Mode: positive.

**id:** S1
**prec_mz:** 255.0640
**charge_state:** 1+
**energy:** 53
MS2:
56.0500:557 [C3H6N+] / 57.0533:188 / 84.0448:834 [C4H6NO+] / 85.0479:999 / 91.9499:254 /
108.0121:183 [C2H6NO2S+] / 126.0225:513 [C2H8NO3S+] / 193.0354:208
Interpretation: Composition C7H15N2O6S+; not identified further. (p = 0.95). RT 803 s.

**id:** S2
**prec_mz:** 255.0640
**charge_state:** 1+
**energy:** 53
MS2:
53.0438:100 / 54.9324:102 / 56.0499:520 [C3H6N+] / 65.9429:120 / 67.8813:104 /
82.0756:115 / 84.0447:999 [C4H6NO+] / 91.9505:285 / 128.0181:373 / 156.0275:124 /
161.8498:112 / 235.1529:161
Interpretation: Tentatively Glutaurine, NC(CCC(=O)NCCS(=O)(=O)O)C(=O)O (C7H14N2O6S, [M+H]+). This scan alone may not settle the call. (p = 0.69). RT 803 s.
Ranked candidates for C7H14N2O6S [M+H]+: Glutaurine, NC(CCC(=O)NCCS(=O)(=O)O)C(=O)O: 69%; 4-amino-5-oxo-5-(2-sulfoethylamino)pentanoic acid, NC(CCC(=O)O)C(=O)NCCS(=O)(=O)O: 5%; none of these: 26%

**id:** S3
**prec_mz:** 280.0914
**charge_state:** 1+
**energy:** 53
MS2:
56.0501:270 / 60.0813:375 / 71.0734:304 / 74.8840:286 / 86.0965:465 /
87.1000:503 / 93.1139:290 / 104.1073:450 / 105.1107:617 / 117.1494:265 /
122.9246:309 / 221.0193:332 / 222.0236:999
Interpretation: Composition C8H20NNaO6P+; not identified further. Some main peaks are unassigned, so the spectrum may be mixed. RT 830 s.

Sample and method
Organism: Rattus norvegicus
Acquired on: Thermo Q Exactive Orbitrap
Study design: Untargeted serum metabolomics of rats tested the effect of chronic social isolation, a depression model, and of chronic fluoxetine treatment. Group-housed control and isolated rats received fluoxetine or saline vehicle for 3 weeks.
This injection: time: 3 weeks treatment; health: control (group housed); material: serum; treatment: vehicle (saline); group: Control
Data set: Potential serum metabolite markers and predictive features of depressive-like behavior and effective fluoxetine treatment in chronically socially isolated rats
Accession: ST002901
